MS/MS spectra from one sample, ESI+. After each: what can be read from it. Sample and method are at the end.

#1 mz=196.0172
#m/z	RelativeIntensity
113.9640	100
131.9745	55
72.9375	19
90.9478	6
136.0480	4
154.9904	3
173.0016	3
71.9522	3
Reads as inorganic or metal-containing ion. Elutes at 400 s.

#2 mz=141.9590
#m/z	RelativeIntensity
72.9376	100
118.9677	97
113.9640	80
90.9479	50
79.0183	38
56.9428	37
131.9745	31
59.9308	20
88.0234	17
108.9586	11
Reads as inorganic or metal-containing ion. Elutes at 362 s.

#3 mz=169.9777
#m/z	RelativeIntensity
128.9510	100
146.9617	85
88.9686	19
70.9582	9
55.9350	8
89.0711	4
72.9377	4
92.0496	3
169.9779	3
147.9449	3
Reads as inorganic or metal-containing ion. Elutes at 370 s.

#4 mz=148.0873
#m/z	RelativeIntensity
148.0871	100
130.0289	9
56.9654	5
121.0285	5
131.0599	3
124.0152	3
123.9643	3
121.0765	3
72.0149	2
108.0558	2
Composition C8H10N3+; not identified further. A better scan would help confirm this. Elutes at 368 s.

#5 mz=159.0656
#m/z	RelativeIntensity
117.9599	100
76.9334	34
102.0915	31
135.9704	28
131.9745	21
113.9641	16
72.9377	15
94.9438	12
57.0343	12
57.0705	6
Best ion formula, uncertain: C7H11O4+. A better scan would help confirm this. Much of the strong signal is not assigned to this ion. Elutes at 366 s.

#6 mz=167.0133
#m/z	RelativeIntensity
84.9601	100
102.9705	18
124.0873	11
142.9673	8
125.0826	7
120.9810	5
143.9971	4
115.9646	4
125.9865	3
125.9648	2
Reads as inorganic or metal-containing ion. Elutes at 374 s.

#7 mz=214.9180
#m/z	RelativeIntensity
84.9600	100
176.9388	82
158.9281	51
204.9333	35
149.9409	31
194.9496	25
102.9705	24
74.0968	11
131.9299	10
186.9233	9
Reads as inorganic or metal-containing ion. Elutes at 388 s.

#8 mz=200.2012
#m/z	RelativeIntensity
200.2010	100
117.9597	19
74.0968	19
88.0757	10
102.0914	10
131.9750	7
C12H26NO+; most likely C12H25NO as [M+H]+. No structure assigned. Elutes at 358 s.
Structure candidates for C12H25NO [M+H]+, most likely first: Dodecanamide, CCCCCCCCCCCC(N)=O: 37%; N-decylacetamide, CCCCCCCCCCNC(C)=O: 4%; N,N-Dimethyldecanamide, CCCCCCCCCC(=O)N(C)C: 3%; none of these: 56%
Fragment ions: 200.2010 = C12H26NO+ (precursor); 102.0914 = C5H12NO+ (loss of C7H14); 88.0757 = C4H10NO+; 74.0968 = C4H12N+

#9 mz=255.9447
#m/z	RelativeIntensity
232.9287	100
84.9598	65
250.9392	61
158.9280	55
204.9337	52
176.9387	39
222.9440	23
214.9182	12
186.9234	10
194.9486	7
Reads as inorganic or metal-containing ion. Elutes at 357 s.

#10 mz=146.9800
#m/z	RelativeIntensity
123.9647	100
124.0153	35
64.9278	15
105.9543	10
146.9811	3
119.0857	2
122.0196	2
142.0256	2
Reads as inorganic or metal-containing ion. A better scan would help confirm this. Elutes at 380 s.

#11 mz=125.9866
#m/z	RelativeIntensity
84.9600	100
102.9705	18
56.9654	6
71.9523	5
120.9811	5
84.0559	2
Reads as calcium adduct ion (CaC3H4NO2+). Elutes at 379 s.

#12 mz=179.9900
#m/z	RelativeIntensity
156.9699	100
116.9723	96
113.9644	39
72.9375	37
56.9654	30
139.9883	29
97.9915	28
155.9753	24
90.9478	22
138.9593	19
Reads as inorganic or metal-containing ion. Elutes at 368 s.

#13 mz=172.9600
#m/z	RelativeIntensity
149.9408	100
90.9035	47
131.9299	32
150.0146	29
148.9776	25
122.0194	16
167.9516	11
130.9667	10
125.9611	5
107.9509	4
Reads as inorganic or metal-containing ion. Elutes at 377 s.

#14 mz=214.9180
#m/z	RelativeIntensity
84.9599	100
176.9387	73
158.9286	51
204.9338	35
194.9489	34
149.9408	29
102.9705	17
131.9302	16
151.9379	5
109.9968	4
Reads as inorganic or metal-containing ion. Elutes at 358 s.

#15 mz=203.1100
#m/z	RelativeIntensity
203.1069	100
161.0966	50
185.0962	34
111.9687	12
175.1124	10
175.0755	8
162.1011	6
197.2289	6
C13H15O2+; most likely C13H14O2 as [M+H]+. No structure assigned. Elutes at 391 s.
Fragment ions: 203.1069 = C13H15O2+ (precursor); 185.0962 = C13H13O+ (loss of H2O); 175.1124 = C12H15O+ (loss of CO); 175.0755 = C11H11O2+ (loss of C2H4); 161.0966 = C11H13O+ (loss of C2H2O)

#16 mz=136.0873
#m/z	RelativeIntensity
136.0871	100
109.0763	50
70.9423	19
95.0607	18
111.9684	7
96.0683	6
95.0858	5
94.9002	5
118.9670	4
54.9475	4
Composition C7H10N3+; not identified further. A better scan would help confirm this. Elutes at 399 s.
Fragment ions: 136.0871 = C7H10N3+ (precursor); 109.0763 = C6H9N2+ (loss of HCN); 95.0607 = C5H7N2+ (loss of C2H3N)

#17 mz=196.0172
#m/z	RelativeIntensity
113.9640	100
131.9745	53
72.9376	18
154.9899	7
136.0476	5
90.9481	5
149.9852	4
Reads as inorganic or metal-containing ion. Elutes at 370 s.

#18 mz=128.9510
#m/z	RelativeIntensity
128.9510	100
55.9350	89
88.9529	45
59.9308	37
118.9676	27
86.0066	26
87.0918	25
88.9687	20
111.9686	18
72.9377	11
Reads as inorganic or metal-containing ion. Elutes at 396 s.

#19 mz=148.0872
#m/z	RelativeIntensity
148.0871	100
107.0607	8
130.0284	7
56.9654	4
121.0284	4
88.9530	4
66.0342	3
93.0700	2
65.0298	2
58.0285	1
Composition C8H10N3+; not identified further. A better scan would help confirm this. Elutes at 399 s.

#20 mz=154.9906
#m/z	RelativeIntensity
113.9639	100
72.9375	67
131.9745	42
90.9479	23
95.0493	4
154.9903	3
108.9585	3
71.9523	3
Reads as inorganic or metal-containing ion. Elutes at 385 s.

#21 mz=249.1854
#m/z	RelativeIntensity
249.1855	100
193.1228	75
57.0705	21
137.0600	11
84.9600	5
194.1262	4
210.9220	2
[M+H]+ of C16H24O2, probably 3',5'-Bis(tert-butyl)-4'-hydroxyacetophenone, CC(=O)c1cc(C(C)(C)C)c(O)c(C(C)(C)C)c1. Elutes at 379 s.
Structure candidates for C16H24O2 [M+H]+, most likely first: 3',5'-Bis(tert-butyl)-4'-hydroxyacetophenone, CC(=O)c1cc(C(C)(C)C)c(O)c(C(C)(C)C)c1: 75%; 1-(3,5-ditert-butyl-2-hydroxyphenyl)ethanone, CC(=O)c1cc(C(C)(C)C)cc(C(C)(C)C)c1O: 3%; 7-tert-butyl-2,2,8-trimethyl-3,4-dihydrochromen-6-ol, Cc1c2c(cc(O)c1C(C)(C)C)CCC(C)(C)O2: 3%; none of these: 19%
Fragment ions: 249.1855 = C16H25O2+ (precursor); 193.1228 = C12H17O2+ from *c1cc(C(C)=O)cc(C(C)(C)C)c1O; 137.0600 = C8H9O2+; 57.0705 = C4H9+ from *C(C)(C)C

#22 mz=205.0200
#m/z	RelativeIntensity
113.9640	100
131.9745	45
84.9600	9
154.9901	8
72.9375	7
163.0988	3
Reads as inorganic or metal-containing ion. Elutes at 399 s.

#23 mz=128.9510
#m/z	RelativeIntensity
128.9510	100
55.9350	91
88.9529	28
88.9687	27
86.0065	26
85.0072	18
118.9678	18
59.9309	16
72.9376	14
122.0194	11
Reads as inorganic or metal-containing ion. Elutes at 365 s.

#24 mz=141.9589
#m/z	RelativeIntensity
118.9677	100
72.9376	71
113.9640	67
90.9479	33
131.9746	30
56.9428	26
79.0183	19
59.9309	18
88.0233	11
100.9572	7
Reads as inorganic or metal-containing ion. Elutes at 393 s.

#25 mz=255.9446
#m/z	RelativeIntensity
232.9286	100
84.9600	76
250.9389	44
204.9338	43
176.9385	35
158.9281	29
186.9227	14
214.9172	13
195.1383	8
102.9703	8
Reads as inorganic or metal-containing ion. Elutes at 387 s.

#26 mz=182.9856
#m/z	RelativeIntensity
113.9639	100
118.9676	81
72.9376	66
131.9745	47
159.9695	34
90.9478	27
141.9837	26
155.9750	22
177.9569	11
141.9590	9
Reads as inorganic or metal-containing ion. Elutes at 397 s.

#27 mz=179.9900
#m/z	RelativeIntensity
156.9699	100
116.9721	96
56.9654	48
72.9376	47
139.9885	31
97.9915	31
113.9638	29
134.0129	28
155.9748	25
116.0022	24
Reads as inorganic or metal-containing ion. Elutes at 399 s.

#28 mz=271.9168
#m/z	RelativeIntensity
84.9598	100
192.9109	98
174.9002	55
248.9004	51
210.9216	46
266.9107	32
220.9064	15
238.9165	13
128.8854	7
Reads as inorganic or metal-containing ion. Elutes at 354 s.

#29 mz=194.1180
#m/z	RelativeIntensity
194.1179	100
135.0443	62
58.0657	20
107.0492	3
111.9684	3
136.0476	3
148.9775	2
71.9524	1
[M]+ of C11H16NO2; best candidate, uncertain: (4-carboxyphenyl)methyl-trimethylazanium, C[N+](C)(C)Cc1ccc(C(=O)O)cc1. Elutes at 372 s.
Structure candidates for C11H16NO2 [M]+, most likely first: (4-carboxyphenyl)methyl-trimethylazanium, C[N+](C)(C)Cc1ccc(C(=O)O)cc1: 58%; (3-carboxyphenyl)methyl-trimethylazanium, C[N+](C)(C)Cc1cccc(C(=O)O)c1: 6%; none of these: 36%
Fragment ions: 194.1179 = C11H16NO2+ (precursor); 135.0443 = C8H7O2+ (loss of C3H9N); 107.0492 = C7H7O+ (loss of C4H9NO); 58.0657 = C3H8N+

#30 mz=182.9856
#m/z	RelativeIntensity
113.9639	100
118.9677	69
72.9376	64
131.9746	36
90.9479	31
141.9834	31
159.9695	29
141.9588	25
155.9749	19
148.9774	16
Reads as inorganic or metal-containing ion. Elutes at 367 s.

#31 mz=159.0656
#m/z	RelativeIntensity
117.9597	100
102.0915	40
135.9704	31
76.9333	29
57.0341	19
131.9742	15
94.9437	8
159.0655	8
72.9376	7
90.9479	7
Best ion formula, uncertain: C7H11O4+. A better scan would help confirm this. Much of the strong signal is not assigned to this ion. Elutes at 396 s.

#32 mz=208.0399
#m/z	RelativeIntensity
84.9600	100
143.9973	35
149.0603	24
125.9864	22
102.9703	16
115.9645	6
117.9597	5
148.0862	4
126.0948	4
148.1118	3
Reads as inorganic or metal-containing ion. Elutes at 380 s.

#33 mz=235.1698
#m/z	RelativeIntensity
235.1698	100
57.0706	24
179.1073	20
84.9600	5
[M+H]+ of C15H22O2; a weak lead is 3,5-Ditert-butyl-4-hydroxybenzaldehyde, CC(C)(C)c1cc(C=O)cc(C(C)(C)C)c1O or something close to it. Elutes at 377 s.
Structure candidates for C15H22O2 [M+H]+, most likely first: 3,5-Ditert-butyl-4-hydroxybenzaldehyde, CC(C)(C)c1cc(C=O)cc(C(C)(C)C)c1O: 48%; 3,5-Di-tert-butylsalicylaldehyde, CC(C)(C)c1cc(C=O)c(O)c(C(C)(C)C)c1: 15%; 2,4-ditert-butyl-3-hydroxybenzaldehyde, CC(C)(C)c1ccc(C=O)c(C(C)(C)C)c1O: 4%; none of these: 33%
Fragment ions: 235.1698 = C15H23O2+ (precursor); 179.1073 = C11H15O2+ (loss of C4H8); 57.0706 = C4H9+

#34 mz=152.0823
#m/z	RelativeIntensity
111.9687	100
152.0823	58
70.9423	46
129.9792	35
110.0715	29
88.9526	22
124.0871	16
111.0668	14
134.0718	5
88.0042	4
Best ion formula, uncertain: C7H10N3O+. This spectrum alone may not be enough to confirm it. Much of the strong signal is not assigned to this ion. Elutes at 391 s.

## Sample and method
Mass spectrometer: Q Exactive
Run type: blank
Dataset: SEED - Saliva Dataset
